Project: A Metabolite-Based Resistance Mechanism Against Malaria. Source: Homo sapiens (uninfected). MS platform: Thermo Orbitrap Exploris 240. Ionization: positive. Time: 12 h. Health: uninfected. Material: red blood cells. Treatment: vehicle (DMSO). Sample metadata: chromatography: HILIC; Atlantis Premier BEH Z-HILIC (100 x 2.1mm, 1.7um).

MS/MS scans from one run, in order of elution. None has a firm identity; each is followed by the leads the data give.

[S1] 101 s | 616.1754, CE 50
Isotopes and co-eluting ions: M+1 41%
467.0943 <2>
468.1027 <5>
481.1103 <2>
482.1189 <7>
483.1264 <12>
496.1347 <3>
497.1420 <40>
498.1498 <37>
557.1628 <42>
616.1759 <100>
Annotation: Ranked ion formulas (unconfirmed): C24H36NNaO14P+ 0.32.

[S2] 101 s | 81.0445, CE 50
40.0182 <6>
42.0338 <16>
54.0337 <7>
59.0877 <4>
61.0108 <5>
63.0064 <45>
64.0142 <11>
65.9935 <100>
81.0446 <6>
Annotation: C4H5N2+; most likely C4H4N2 as [M+H]+. No structure assigned.

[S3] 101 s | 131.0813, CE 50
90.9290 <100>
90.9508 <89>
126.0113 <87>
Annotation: Tentative composition C5H11N2O2+.

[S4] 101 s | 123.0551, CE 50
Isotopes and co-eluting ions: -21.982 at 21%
76.0943 <3>
80.0496 <20> "C5H6N+"
96.0445 <5> "C5H6NO+"
123.0553 <100> "C6H7N2O+ precursor"
Annotation: C6H7N2O+; most likely C6H6N2O as [M+H]+. No structure assigned. Confidence 0.88.
Ranked candidates for C6H6N2O [M+H]+: Nicotinamide, NC(=O)c1cccnc1 (49%); Isonicotinamide, NC(=O)c1ccncc1 (14%); something else (37%)

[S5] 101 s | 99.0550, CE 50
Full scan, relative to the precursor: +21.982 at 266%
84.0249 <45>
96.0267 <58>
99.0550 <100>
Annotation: Composition C4H7N2O+; not identified further. This ion alone may not settle the call.

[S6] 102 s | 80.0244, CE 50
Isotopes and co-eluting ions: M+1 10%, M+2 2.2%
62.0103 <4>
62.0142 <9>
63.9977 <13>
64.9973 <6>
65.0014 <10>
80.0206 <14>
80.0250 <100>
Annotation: Composition C2H7OS+; not identified further. The selected precursor is its M+1 isotope peak.

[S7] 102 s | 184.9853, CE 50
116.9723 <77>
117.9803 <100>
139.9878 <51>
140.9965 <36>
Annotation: Reads as inorganic or metal-containing ion. Confidence 0.65.

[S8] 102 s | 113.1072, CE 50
53.0015 <8>
96.0808 <9> "C6H10N+"
113.1073 <100> "C6H13N2+ precursor"
Annotation: C6H13N2+; most likely C6H12N2 as [M+H]+. No structure assigned. A better scan would help confirm this. Confidence 0.74. The spectrum may be mixed.

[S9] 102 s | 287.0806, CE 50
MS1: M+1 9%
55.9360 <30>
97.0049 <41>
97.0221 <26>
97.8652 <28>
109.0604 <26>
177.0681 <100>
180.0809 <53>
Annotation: Tentative composition C9H21O6P2+. A better scan would help confirm this. Some main peaks are unassigned, so the spectrum may be mixed.

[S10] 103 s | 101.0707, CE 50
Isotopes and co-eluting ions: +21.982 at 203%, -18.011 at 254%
59.0603 <100> "C2H7N2+"
76.0265 <7>
101.0714 <11> "C4H9N2O+ precursor"
Annotation: C4H9N2O+; most likely C4H8N2O as [M+H]+. No structure assigned. A better scan would help confirm this. Confidence 0.92.

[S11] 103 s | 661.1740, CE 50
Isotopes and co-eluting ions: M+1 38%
344.9310 <26>
483.1281 <46> "C25H23O10+"
484.1351 <33>
485.1427 <65> "C23H26NaO10+"
497.1364 <46>
498.1500 <100> "C24H27NaO10+•"
544.1564 <40>
557.1655 <81> "C28H29O12+"
615.1680 <35> "C28H32NaO14+"
616.1766 <57> "C28H33NaO14+•"
Annotation: Tentative composition C29H34NaO16+. A better scan would help confirm this. Confidence 0.85.

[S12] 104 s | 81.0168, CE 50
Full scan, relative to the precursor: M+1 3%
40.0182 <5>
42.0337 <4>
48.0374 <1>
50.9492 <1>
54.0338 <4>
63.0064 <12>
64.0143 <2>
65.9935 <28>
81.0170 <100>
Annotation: Mass differences fit H2O to 63.0064.

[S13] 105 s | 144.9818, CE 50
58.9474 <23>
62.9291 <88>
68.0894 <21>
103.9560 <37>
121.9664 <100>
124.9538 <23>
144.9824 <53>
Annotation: Reads as inorganic or metal-containing ion. A better scan would help confirm this. Confidence 0.78.

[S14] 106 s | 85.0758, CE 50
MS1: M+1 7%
42.0338 <33> "C2H4N+"
44.0495 <100> "C2H6N+"
59.0535 <12>
76.1085 <14>
80.9597 <12>
85.0761 <43> "C4H9N2+ precursor"
Annotation: Tentative composition C4H9N2+. Confidence 0.74.

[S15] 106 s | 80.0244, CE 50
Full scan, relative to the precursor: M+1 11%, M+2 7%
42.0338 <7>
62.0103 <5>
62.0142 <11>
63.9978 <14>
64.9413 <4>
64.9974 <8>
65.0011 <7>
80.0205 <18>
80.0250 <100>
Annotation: Composition C2H7OS+; not identified further. The selected precursor is its M+1 isotope peak.

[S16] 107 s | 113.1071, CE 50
40.9535 <8>
70.0654 <9> "C4H8N+"
86.0189 <8>
96.0811 <10> "C6H10N+"
113.1073 <100> "C6H13N2+ precursor"
Annotation: C6H13N2+; most likely C6H12N2 as [M+H]+. No structure assigned. Confidence 0.79.

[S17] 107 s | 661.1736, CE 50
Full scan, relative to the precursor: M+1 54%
334.3672 <27>
445.0134 <28>
483.1268 <40> "C23H24NaO10+"
484.1351 <44>
485.1403 <62> "C23H26NaO10+"
497.1397 <34>
498.1494 <100> "C24H27NaO10+•"
544.1571 <31> "C27H28O12+•"
557.1622 <62> "C26H30NaO12+"
617.1783 <35>
Annotation: Tentative composition C29H34NaO16+. A better scan would help confirm this. Confidence 0.85.

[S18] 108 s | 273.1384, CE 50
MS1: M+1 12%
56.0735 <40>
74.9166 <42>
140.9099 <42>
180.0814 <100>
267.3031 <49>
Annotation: Composition C19H17N2+; not identified further. A better scan would help confirm this. Some main peaks are unassigned, so the spectrum may be mixed.

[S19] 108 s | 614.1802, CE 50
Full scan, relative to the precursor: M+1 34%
466.1079 <3> "C16H20N9O4S2+"
480.1230 <5> "C17H22N9O4S2+"
481.1302 <10>
494.1374 <3>
495.1465 <32> "C20H27N6O5S2+"
496.0617 <2>
496.1546 <51> "C18H26N9O4S2+"
515.7112 <1>
555.1674 <54>
614.1804 <100> "C22H32N9O8S2+ precursor"
Annotation: Tentatively 5'-Methylthioinosine, CSCC1OC(n2cnc3c(=O)[nH]cnc32)C(O)C1O or a related isomer (C11H14N4O4S, [2M+NH4]+). This ion alone may not settle the call. Confidence 0.58.

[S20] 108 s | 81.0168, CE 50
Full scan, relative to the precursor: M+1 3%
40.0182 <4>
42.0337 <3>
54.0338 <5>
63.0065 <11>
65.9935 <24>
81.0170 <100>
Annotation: Mass differences fit H2O to 63.0065.

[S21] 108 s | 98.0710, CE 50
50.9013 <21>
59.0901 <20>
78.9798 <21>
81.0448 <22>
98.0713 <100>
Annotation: C4H8N3+; most likely C4H7N3 as [M+H]+. No structure assigned.

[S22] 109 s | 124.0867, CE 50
42.0339 <39> "C2H4N+"
97.0390 <27>
124.0872 <100> "C6H10N3+ precursor"
Annotation: Composition C6H10N3+; not identified further. A better scan would help confirm this. Confidence 0.96. The spectrum may be mixed.
Ranked candidates for C6H9N3 [M+H]+: benzene-1,3,5-triamine, Nc1cc(N)cc(N)c1 (22%); something else (78%)

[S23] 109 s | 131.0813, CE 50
42.0337 <49> "C2H4N+"
44.0494 <100> "C2H6N+"
Annotation: Tentative composition C5H11N2O2+. Confidence 0.75. The spectrum may be mixed.

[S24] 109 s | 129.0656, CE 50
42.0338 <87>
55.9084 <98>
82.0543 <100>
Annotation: C5H9N2O2+; most likely C5H8N2O2 as [M+H]+. No structure assigned.

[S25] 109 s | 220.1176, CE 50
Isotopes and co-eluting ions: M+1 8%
74.0711 <14>
85.0649 <17> "C5H9O+"
90.0549 <100> "C3H8NO2+"
124.0754 <19> "C7H10NO+"
142.0868 <16> "C7H12NO2+"
202.1076 <34> "C9H16NO4+"
220.1185 <16> "C9H18NO5+ precursor"
Annotation: Tentatively pantothenic acid, CC(C)(CO)C(O)C(=O)NCCC(=O)O (C9H17NO5, [M+H]+). Confidence 0.58.
Ranked candidates for C9H17NO5 [M+H]+: pantothenic acid, CC(C)(CO)C(O)C(=O)NCCC(=O)O (58%); CC(C)(CO)C(O)C(=O)OCCC(N)=O (18%); 3-[(2,4-dihydroxy-4-methylpentanoyl)amino]propanoic acid, CC(C)(O)CC(O)C(=O)NCCC(=O)O (3%); something else (21%)

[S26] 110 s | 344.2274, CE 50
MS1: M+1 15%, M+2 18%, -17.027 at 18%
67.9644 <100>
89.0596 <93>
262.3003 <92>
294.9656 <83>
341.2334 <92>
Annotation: Tentative composition C14H34NO8+. Some main peaks are unassigned, so the spectrum may be mixed.

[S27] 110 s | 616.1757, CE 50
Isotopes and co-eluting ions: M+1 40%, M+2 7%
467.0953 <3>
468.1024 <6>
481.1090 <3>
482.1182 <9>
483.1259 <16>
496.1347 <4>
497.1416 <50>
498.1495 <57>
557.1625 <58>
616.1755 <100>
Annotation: Ranked ion formulas (unconfirmed): C24H36NNaO14P+ 0.31.

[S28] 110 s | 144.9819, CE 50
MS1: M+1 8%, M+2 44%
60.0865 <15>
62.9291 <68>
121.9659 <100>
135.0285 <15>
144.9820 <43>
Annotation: Reads as inorganic or metal-containing ion. Confidence 0.65.

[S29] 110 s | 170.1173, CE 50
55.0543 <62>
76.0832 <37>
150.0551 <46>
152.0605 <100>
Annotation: Tentative composition C9H16NO2+. Some main peaks are unassigned, so the spectrum may be mixed. The spectrum may be mixed.

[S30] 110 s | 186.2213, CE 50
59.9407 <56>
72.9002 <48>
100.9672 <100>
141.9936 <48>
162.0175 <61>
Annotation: Tentative composition C12H28N+. Some main peaks are unassigned, so the spectrum may be mixed. The spectrum may be mixed.

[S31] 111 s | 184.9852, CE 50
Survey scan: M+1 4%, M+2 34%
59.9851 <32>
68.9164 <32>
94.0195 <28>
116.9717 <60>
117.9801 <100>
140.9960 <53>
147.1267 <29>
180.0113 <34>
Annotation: Reads as inorganic or metal-containing ion. A better scan would help confirm this. Confidence 0.78.

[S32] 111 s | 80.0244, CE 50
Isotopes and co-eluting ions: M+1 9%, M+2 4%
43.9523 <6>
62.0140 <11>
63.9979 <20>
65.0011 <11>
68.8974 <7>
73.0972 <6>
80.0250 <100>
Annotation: Composition C2H7OS+; not identified further. The selected precursor is its M+1 isotope peak.

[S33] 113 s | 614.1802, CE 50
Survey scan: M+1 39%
466.1068 <3>
479.1154 <1>
480.1217 <4>
481.1287 <9> "C14H25N8O7S2+"
494.1360 <2>
495.1464 <26>
496.0606 <2>
496.1544 <55> "C18H26N9O4S2+"
555.1676 <61>
614.1807 <100> "C22H32N9O8S2+ precursor"
Annotation: Tentative composition C22H32N9O8S2+. This ion alone may not settle the call. Confidence 0.62.

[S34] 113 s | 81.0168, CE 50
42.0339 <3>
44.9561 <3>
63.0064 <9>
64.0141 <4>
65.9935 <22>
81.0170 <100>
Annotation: Mass differences fit H2O to 63.0064.
